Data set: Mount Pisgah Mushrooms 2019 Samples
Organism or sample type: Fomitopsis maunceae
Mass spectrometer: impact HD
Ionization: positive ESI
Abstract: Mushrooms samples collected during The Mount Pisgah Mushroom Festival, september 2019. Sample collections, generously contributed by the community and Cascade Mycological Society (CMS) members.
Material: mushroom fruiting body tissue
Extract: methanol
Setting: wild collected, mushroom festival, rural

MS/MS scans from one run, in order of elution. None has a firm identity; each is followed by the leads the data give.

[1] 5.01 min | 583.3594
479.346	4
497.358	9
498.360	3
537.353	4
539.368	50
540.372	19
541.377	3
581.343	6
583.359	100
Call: Neutral losses: CO2 to 539.368, C3H2O3 to 497.358. Formula: undetermined. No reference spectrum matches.

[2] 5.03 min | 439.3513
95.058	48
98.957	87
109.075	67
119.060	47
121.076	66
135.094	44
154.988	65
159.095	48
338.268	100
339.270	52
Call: By mass alone: 121.076 C7H9N2+, 119.060 C7H7N2+, 109.075 C6H9N2+. Formula: undetermined. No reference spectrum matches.

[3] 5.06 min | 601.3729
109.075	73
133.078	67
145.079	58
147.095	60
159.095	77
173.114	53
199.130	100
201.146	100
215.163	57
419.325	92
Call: Formula: undetermined. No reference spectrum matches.

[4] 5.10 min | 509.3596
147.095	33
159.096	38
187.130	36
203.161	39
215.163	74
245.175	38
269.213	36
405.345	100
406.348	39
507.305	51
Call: Formula: undetermined. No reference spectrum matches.

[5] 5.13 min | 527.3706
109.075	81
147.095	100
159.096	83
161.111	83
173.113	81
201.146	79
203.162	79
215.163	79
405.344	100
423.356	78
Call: Formula: undetermined. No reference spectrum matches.

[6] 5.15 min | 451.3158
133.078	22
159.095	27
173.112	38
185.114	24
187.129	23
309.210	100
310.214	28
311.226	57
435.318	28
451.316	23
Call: Formula: undetermined. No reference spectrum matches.

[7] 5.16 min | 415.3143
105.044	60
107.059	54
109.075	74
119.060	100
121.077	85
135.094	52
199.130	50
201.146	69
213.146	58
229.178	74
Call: By mass alone: 119.060 C7H7N2+, 105.044 C6H5N2+. Formula: undetermined. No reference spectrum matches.

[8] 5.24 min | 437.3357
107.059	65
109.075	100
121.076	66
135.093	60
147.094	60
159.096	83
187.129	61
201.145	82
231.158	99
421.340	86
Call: By mass alone: 121.076 C7H9N2+, 109.075 C6H9N2+. Formula: undetermined. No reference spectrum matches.

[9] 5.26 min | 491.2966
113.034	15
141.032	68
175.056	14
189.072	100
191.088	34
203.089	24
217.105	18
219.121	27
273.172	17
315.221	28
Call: By mass alone: 113.034 C4H5N2O2+. Formula: undetermined. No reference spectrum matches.

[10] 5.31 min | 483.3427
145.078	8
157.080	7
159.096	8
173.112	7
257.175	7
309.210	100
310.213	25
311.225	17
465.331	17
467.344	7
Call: Neutral losses: H2O to 465.331. Formula: undetermined. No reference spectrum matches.

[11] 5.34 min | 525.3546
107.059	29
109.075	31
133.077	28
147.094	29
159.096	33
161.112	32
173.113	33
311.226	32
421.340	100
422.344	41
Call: Formula: undetermined. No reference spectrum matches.

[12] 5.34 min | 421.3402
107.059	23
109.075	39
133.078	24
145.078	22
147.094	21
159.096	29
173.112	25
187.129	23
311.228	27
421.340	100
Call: Formula: undetermined. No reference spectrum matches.

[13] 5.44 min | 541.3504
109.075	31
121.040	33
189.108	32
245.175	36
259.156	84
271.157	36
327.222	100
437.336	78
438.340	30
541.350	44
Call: By mass alone: 109.075 C6H9N2+. Formula: undetermined. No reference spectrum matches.

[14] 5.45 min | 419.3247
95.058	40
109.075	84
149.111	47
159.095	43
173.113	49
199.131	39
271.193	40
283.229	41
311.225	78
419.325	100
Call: Formula: undetermined. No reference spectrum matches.

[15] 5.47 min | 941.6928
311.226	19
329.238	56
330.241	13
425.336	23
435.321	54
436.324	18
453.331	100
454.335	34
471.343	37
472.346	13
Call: Ion formula probably C60H93O8+. This scan alone may not settle the call. Much of the strong signal is not assigned to this ion.

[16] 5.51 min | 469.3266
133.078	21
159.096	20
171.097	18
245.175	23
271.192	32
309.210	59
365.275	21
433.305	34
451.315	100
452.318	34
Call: Neutral losses: H2O to 451.315, 2 H2O to 433.305. Formula: undetermined. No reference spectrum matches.

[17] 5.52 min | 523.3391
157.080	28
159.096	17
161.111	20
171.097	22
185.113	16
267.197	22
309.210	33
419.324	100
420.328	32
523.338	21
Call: Formula: undetermined. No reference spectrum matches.

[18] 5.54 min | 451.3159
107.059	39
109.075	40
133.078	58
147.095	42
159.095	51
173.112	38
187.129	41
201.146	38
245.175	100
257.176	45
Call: Formula: undetermined. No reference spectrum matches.

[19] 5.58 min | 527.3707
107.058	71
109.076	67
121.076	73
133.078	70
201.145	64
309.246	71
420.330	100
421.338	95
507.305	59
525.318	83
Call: By mass alone: 121.076 C7H9N2+, 109.076 C6H9N2+. Formula: undetermined. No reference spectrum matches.

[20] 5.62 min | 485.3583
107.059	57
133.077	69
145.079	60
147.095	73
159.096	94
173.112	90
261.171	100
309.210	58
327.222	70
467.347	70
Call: Neutral losses: H2O to 467.347. Formula: undetermined. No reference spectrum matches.

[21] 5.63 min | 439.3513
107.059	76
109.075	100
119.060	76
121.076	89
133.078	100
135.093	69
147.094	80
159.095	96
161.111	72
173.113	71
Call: By mass alone: 121.076 C7H9N2+, 119.060 C7H7N2+, 109.075 C6H9N2+. Formula: undetermined. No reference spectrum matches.

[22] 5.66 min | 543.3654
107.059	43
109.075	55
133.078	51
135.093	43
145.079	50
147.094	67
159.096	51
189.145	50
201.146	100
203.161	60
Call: By mass alone: 109.075 C6H9N2+. Formula: undetermined. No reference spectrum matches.

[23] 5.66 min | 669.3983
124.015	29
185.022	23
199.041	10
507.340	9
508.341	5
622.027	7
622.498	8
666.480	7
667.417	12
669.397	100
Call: Formula: undetermined. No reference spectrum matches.

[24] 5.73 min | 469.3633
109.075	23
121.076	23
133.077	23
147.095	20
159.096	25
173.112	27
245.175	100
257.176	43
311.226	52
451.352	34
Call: Neutral losses: H2O to 451.352. By mass alone: 121.076 C7H9N2+. Formula: undetermined. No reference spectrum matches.

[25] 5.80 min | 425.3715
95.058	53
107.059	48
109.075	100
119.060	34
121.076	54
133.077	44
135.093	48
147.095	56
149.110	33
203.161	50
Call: By mass alone: 121.076 C7H9N2+, 119.060 C7H7N2+. Formula: undetermined. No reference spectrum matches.

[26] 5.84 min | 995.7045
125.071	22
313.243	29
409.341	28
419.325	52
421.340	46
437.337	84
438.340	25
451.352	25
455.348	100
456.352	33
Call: By mass alone: 125.071 C6H9N2O+. Formula: undetermined. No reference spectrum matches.

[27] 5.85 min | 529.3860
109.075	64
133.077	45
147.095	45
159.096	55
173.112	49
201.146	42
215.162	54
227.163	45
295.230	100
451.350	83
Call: By mass alone: 109.075 C6H9N2+. Formula: undetermined. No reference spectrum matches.

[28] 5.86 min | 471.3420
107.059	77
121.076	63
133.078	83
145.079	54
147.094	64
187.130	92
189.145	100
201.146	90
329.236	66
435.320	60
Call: Neutral losses: 2 H2O to 435.320. By mass alone: 121.076 C7H9N2+. Formula: undetermined. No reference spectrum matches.

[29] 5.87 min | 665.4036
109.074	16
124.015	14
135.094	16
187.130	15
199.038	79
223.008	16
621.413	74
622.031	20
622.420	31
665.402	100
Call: Ion formula probably C38H58NaO8+.
Annotated peaks: 124.015 C6H4O3+•; 199.038 C12H7O3+; 621.413 C37H58NaO6+; 665.402 precursor

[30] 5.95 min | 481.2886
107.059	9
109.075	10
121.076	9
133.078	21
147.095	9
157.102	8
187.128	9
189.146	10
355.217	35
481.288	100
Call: By mass alone: 157.102 C12H13+, 121.076 C7H9N2+. Formula: undetermined. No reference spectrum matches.

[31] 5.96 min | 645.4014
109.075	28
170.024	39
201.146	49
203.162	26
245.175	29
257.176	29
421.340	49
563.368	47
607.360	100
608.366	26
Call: Formula: undetermined. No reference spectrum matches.

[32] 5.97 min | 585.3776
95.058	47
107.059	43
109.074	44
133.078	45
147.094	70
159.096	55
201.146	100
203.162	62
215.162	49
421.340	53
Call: Formula: undetermined. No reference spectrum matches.

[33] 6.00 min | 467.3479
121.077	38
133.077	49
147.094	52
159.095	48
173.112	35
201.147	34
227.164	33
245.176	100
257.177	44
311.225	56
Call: Formula: undetermined. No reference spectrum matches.

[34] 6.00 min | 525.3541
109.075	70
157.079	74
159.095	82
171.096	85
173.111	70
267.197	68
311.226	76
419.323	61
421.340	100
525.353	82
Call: Formula: undetermined. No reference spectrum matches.
